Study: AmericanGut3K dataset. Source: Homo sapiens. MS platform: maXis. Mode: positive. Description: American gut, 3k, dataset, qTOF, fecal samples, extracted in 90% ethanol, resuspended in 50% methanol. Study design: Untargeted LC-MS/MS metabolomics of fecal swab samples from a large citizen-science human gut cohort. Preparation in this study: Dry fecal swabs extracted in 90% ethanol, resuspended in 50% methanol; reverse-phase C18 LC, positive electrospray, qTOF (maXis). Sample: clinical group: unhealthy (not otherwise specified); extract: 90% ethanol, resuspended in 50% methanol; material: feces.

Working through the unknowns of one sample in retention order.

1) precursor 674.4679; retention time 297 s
Very strong: 199.169 [C12H23O2+ from *CCOC(=O)CCCCCCCCC], 674.469 [C32H68NO13+ precursor]
Medium: 200.173, 657.441 [C32H65O13+ (loss of NH3)]
Weak: 89.060 [C4H9O2+ from *CCOCCO], 133.087, 177.114, 658.447
What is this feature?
Likely CCCCCCCCCC(=O)OCCOCCOCCOCCOCCOCCOCCOCCOCCOCCOCCO (C32H64O13, [M+NH4]+). Class: Fatty Acyls. Estimated probability 0.76.
Ranked candidates for C32H64O13 [M+NH4]+: CCCCCCCCCC(=O)OCCOCCOCCOCCOCCOCCOCCOCCOCCOCCOCCO, p=0.76; not listed, p=0.24

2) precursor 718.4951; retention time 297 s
Very strong: 199.170 [C12H23O2+]
Strong: 718.494 [C34H72NO14+ precursor]
Medium: 200.172
Weak: 89.059 [C4H9O2+], 133.085, 177.112, 371.162, 701.468 [C34H69O14+ (loss of NH3)], 702.473
What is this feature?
Tentatively CCCCCCCCCC(=O)OCCOCCOCCOCCOCCOCCOCCOCCOCCOCCOCCOCCO (C34H68O14, [M+NH4]+). Estimated probability 0.63.
Ranked candidates for C34H68O14 [M+NH4]+: CCCCCCCCCC(=O)OCCOCCOCCOCCOCCOCCOCCOCCOCCOCCOCCOCCO, p=0.63; not listed, p=0.37

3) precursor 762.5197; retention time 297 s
Very strong: 199.170 [C12H23O2+ from *CCOC(=O)CCCCCCCCC]
Strong: 762.521 [C36H76NO15+ precursor]
Medium: 200.172
Weak: 89.060 [C4H9O2+ from *CCOCCO], 133.085, 177.113, 244.204, 745.493 [C36H73O15+ (loss of NH3)], 746.491
Annotation?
Likely CCCCCCCCCC(=O)OCCOCCOCCOCCOCCOCCOCCOCCOCCOCCOCCOCCOCCO (C36H72O15, [M+NH4]+). Class: Fatty Acyls. Estimated probability 0.73.
Ranked candidates for C36H72O15 [M+NH4]+: CCCCCCCCCC(=O)OCCOCCOCCOCCOCCOCCOCCOCCOCCOCCOCCOCCOCCO, p=0.73; not listed, p=0.27

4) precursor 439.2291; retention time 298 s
Very strong: 439.231 [C21H36NaO8+ precursor]
Strong: 199.168 [C12H23O2+]
Medium: 379.209 [C19H32NaO6+ (loss of C2H4O2)], 437.249
Weak: 89.061, 95.085 [C7H11+], 177.111, 200.176, 260.204, 319.190 [C19H27O4+ (loss of C2H9NaO4)], 377.226, 423.333, 437.193, 437.331
Annotation?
Likely formula C21H36O8 ([M+Na]+, ion C21H36NaO8+). Class: Carboxylic acids and derivatives. This scan alone may not settle the call. Estimated probability 0.91.

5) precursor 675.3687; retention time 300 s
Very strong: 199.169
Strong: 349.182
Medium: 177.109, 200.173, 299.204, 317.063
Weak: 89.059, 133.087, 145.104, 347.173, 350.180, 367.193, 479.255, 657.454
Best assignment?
Small ions: 89.059 C4H9O2+.

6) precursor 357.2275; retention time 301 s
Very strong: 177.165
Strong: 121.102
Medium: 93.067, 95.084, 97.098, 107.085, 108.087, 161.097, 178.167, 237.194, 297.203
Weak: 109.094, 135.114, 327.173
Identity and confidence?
Precursor loses C6H12O6 to 177.165. Small ions: 121.102 C9H13+, 107.085 C8H11+.

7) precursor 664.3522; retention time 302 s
Very strong: 227.178 [C17H23+], 587.307 [C29H47O12+ (loss of C2H7NO2)]
Strong: 287.198 [C19H27O2+], 664.357 [C31H54NO14+ precursor]
Medium: 133.088, 143.085 [C11H11+], 145.104, 157.103, 285.216, 347.220 [C21H31O4+], 525.307 [C28H45O9+ (loss of C3H9NO5)], 527.291, 588.305, 609.281
Best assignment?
Ion formula probably C31H54NO14+. Another ion of the same compound would help confirm this. Estimated probability 0.70.

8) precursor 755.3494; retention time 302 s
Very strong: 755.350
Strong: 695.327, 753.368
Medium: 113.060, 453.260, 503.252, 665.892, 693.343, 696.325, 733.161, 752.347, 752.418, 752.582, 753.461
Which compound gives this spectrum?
Precursor loses C2H4O2 to 695.327. Small ions: 113.060 C6H9O2+.
